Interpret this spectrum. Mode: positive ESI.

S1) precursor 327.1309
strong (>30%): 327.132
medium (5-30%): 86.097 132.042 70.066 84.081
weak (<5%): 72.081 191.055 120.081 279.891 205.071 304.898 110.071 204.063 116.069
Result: Best ion formula, uncertain: C16H20N2NaO4+. (p = 0.65). Eluted at 3.0 min.
Peak formulas, by exact mass: 70.066: C4H8N+ | 72.081: C4H10N+ | 84.081: C5H10N+ | 86.097: C5H12N+ | 120.081: C8H10N+ | 132.042: C6H7NNaO+ | 191.055: C8H10NNaO3+• | 204.063: C9H11NNaO3+ | 205.071: C9H12NNaO3+• | 327.132: precursor
